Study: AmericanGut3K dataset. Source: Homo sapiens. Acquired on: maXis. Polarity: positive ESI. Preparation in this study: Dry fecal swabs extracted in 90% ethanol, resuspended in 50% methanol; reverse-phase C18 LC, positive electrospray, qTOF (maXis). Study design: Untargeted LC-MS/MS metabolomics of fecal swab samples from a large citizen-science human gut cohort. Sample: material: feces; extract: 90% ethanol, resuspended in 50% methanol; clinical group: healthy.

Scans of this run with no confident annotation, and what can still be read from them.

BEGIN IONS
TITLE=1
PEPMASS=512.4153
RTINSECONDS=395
85.1011 104 C6H13+
89.0607 379 C4H9O2+
133.0856 278 C6H13O3+
177.1105 153
221.1368 82
257.2468 129 C16H33O2+
301.2713 103
327.1969 153
495.3888 999 C26H55O8+ (loss of NH3)
496.3934 269
497.3969 74
512.4144 693 C26H58NO8+ precursor
END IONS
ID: Ion formula probably C26H58NO8+. A better scan would help confirm this. (p = 0.72).
Candidates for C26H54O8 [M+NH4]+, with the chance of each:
Dodecylheptaglycol, CCCCCCCCCCCCOCCOCCOCCOCCOCCOCCOCCO, p=0.25
other, p=0.75

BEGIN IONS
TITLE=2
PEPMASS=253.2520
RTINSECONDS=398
81.0708 137 C6H9+
83.0865 40
95.0864 117 C7H11+
97.1022 48
109.1013 110 C8H13+
111.1170 74 C8H15+
123.1167 152 C9H15+
137.1329 79 C10H17+
141.1272 772 C9H17O+
142.1287 72
169.1595 53 C11H21O+ (loss of C6H12)
179.1771 33
235.2417 107 C17H31+ (loss of H2O)
253.2522 999 C17H33O+ precursor
END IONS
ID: Likely formula C17H32O ([M+H]+, ion C17H33O+). (p = 0.90)

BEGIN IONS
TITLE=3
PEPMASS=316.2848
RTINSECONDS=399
81.0691 66 C6H9+
83.0854 79 C6H11+
95.0851 54 C7H11+
123.1158 80 C9H15+
141.1284 124 C9H17O+
253.2548 140
281.2486 136 C18H33O2+ (loss of H2O + NH3)
299.2572 999 C18H35O3+ (loss of NH3)
300.2622 171
END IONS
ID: Ion formula probably C18H38NO3+. This ion alone may not settle the call. (p = 0.84)

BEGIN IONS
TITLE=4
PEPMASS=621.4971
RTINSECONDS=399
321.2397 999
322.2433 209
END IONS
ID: Ion formula probably C36H68NaO6+. The selected precursor is its M+2 isotope peak. (p = 0.63)

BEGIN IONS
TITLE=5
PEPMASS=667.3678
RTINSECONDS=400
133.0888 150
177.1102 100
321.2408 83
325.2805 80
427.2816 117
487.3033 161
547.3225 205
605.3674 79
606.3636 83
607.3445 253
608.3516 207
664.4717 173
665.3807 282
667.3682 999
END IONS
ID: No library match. No formula scored well. Mass differences fit C6H12O6 to 487.3033.

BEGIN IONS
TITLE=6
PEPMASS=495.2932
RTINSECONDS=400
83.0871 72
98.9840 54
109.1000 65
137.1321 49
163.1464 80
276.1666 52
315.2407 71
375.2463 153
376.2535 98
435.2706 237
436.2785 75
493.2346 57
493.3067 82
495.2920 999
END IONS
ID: Ion formula probably C25H44NaO8+. A better scan would help confirm this.

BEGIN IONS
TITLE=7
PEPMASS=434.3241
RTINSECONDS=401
98.9855 31
231.0227 15
302.2475 21
303.2336 22
321.1803 13
321.2407 148
322.2341 21 C17H33NNaO3+
323.2513 18
346.8015 13
348.1823 13
353.1783 16
372.1869 15
432.2621 15
434.3230 999 C24H45NNaO4+ precursor
END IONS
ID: Likely formula C24H45NO4 ([M+Na]+, ion C24H45NNaO4+). This ion alone may not settle the call. (p = 0.71)

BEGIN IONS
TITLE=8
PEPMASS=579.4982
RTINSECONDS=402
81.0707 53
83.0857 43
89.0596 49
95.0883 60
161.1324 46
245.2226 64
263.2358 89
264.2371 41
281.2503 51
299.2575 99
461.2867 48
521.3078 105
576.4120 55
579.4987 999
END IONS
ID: Ion formula probably C36H67O5+.

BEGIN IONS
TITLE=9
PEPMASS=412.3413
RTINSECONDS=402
86.0963 510 C5H12N+
109.1027 73
121.1037 64
132.1022 812 C6H14NO2+
134.1081 64
141.1286 147
271.1545 77
366.3373 490 C23H44NO2+ (loss of CH2O2)
367.3397 172
394.3304 351 C24H44NO3+ (loss of H2O)
395.3356 106
410.2613 159
410.3323 89
412.3421 999 C24H46NO4+ precursor
END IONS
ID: The ion is C24H46NO4+. A better scan would help confirm this. (p = 0.97)

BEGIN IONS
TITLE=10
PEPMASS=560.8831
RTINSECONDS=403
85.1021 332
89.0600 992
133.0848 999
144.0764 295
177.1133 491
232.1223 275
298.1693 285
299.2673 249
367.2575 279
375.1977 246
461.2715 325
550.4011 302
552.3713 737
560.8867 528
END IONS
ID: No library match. No formula scored well. By mass alone: 144.0764 C5H10N3O2+, 89.0600 C4H9O2+. Often a marker: 89.0600 (polyethylene glycol unit); isomers are possible.

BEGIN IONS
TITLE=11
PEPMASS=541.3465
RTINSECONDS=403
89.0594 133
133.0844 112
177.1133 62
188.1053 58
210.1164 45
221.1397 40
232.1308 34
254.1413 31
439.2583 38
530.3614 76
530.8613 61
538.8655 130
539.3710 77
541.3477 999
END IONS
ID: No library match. No formula scored well. By mass alone: 89.0594 C4H9O2+. Often a marker: 89.0594 (polyethylene glycol unit); isomers are possible.

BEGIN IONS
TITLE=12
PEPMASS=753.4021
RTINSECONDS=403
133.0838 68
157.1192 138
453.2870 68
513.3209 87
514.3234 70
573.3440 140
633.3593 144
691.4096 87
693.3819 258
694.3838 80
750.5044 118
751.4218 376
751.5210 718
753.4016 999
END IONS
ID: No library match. No formula scored well. Mass differences fit C2H4O2 to 693.3819.

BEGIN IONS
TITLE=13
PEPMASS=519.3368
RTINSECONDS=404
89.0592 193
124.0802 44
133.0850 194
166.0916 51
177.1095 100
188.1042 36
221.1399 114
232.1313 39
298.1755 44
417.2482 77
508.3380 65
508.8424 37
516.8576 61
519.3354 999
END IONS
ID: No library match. No formula scored well. By mass alone: 89.0592 C4H9O2+. Often a marker: 89.0592 (polyethylene glycol unit); isomers are possible.

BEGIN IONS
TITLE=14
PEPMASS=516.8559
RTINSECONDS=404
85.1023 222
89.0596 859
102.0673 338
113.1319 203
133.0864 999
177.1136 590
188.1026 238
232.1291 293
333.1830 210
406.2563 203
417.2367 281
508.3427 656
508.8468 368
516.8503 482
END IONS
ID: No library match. No formula scored well. By mass alone: 133.0864 C6H13O3+, 113.1319 C8H17+, 89.0596 C4H9O2+. Often a marker: 133.0864 (polyethylene glycol unit), 89.0596 (polyethylene glycol unit); isomers are possible.

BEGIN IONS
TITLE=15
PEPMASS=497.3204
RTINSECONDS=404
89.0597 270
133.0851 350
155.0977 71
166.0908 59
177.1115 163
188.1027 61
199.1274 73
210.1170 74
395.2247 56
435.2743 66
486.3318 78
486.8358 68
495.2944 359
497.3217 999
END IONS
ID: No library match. No formula scored well. By mass alone: 89.0597 C4H9O2+. Often a marker: 89.0597 (polyethylene glycol unit); isomers are possible.

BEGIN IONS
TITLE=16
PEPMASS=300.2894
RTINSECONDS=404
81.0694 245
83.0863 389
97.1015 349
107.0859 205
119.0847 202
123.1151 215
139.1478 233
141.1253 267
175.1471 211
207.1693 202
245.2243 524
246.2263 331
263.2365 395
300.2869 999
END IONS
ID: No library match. No formula scored well. By mass alone: 139.1478 C10H19+, 97.1015 C7H13+, 83.0863 C6H11+, 81.0694 C6H9+.

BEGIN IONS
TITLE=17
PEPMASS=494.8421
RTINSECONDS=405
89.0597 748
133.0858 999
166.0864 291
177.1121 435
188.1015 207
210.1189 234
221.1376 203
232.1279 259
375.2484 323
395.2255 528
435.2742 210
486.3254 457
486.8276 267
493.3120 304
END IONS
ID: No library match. No formula scored well. By mass alone: 89.0597 C4H9O2+. Often a marker: 89.0597 (polyethylene glycol unit); isomers are possible.

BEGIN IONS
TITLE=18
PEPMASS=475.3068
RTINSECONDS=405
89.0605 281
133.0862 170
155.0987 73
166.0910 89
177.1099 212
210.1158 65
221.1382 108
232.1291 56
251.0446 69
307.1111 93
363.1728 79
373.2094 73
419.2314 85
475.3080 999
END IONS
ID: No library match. No formula scored well. By mass alone: 133.0862 C6H13O3+, 89.0605 C4H9O2+. Often a marker: 133.0862 (polyethylene glycol unit), 89.0605 (polyethylene glycol unit); isomers are possible.

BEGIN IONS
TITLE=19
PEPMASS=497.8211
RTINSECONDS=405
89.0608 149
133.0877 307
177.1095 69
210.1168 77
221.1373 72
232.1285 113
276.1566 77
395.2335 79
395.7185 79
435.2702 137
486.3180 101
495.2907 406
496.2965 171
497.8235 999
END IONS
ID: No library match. No formula scored well.

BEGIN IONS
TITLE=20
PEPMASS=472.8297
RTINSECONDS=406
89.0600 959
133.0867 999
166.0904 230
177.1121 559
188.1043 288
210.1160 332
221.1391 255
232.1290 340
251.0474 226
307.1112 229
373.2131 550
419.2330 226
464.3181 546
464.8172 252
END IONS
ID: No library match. No formula scored well. By mass alone: 133.0867 C6H13O3+, 89.0600 C4H9O2+. Often a marker: 133.0867 (polyethylene glycol unit), 89.0600 (polyethylene glycol unit); isomers are possible.

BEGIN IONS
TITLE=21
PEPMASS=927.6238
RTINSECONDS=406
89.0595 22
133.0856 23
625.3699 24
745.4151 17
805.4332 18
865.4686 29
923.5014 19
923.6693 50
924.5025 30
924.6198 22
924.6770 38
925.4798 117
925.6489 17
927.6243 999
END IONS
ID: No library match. No formula scored well. By mass alone: 89.0595 C4H9O2+. Often a marker: 89.0595 (polyethylene glycol unit); isomers are possible.

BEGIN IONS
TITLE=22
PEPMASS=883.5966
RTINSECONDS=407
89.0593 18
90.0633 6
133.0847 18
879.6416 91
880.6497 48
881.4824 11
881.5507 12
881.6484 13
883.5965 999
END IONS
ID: Ion formula probably C43H88NaO16+. This ion alone may not settle the call.

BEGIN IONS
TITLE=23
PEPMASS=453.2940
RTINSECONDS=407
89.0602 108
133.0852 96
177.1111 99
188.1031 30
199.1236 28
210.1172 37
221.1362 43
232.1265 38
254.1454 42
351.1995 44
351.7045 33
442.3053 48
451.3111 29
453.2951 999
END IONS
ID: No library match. No formula scored well. By mass alone: 89.0602 C4H9O2+. Often a marker: 89.0602 (polyethylene glycol unit); isomers are possible.

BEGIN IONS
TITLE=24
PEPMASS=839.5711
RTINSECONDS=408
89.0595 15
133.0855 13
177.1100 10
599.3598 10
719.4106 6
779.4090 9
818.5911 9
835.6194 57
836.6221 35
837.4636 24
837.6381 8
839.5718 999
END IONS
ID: Ion formula probably C41H84NaO15+. This ion alone may not settle the call.

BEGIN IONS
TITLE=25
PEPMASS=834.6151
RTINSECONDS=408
85.1027 46
89.0600 305 C4H9O2+
113.1318 40 C8H17+
117.0904 50 C6H13O2+
133.0865 265 C6H13O3+
134.0899 39
177.1115 219 C8H17O4+
183.2097 47
221.1399 47 C13H19NO2+•
265.1626 45
271.2665 64
779.4168 40
817.6017 68
834.6160 999 C41H88NO15+ precursor
END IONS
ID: Ion formula probably C41H88NO15+. (p = 0.68).
Candidates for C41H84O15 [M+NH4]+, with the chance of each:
CCCCCCCCCCCCCOCCOCCOCCOCCOCCOCCOCCOCCOCCOCCOCCOCCOCCOCCO, p=0.32
CC(C)CCCCCCCCCCOCCOCCOCCOCCOCCOCCOCCOCCOCCOCCOCCOCCOCCOCCO, p=0.05
other, p=0.63

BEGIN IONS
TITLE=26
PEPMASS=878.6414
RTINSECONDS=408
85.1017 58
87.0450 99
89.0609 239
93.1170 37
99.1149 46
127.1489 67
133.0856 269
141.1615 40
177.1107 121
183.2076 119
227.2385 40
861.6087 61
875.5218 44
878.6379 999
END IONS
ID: Ion formula probably C43H92NO16+.

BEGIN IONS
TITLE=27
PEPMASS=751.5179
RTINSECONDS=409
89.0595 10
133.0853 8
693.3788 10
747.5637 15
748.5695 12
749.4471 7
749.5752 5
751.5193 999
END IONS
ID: The ion is C37H76NaO13+. This ion alone may not settle the call.

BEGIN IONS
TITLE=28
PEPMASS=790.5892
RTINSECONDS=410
87.0438 27 C4H7O2+
89.0598 267 C4H9O2+
113.1318 21 C8H17+
127.1479 24 C9H19+
133.0863 219 C6H13O3+
177.1123 110 C8H17O4+
178.1167 23
183.2083 30
227.2378 21 C15H31O+
271.2652 25
735.4922 22
773.5639 98 C39H81O14+ (loss of NH3)
774.5895 25
790.5910 999 C39H84NO14+ precursor
END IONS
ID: Likely formula C39H80O14 ([M+NH4]+, ion C39H84NO14+). Likely class: Organooxygen compounds. (p = 0.88).
Candidates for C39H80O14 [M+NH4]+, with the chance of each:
CCCCCCCCCCCCCOCCOCCOCCOCCOCCOCCOCCOCCOCCOCCOCCOCCOCCO, p=0.37
CC(C)CCCCCCCCCCOCCOCCOCCOCCOCCOCCOCCOCCOCCOCCOCCOCCOCCO, p=0.06
other, p=0.57

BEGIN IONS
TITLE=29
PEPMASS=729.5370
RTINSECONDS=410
85.1009 100 C6H13+
89.0603 513 C4H9O2+
117.0909 106 C6H13O2+
133.0863 612 C6H13O3+
177.1109 296
221.1339 138
255.2311 999 C16H31O2+
256.2328 101
271.2626 143 C17H35O2+
315.2888 115 C19H39O3+
353.2165 82 C16H33O8+
713.4949 69
726.4096 73
729.5349 705 C37H77O13+ precursor
END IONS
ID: Likely formula C37H76O13 ([M+H]+, ion C37H77O13+). Likely class: Organooxygen compounds. (p = 0.72).
Candidates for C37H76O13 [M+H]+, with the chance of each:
CCCCCCCCCCCCCOCCOCCOCCOCCOCCOCCOCCOCCOCCOCCOCCOCCO, p=0.30
other, p=0.70
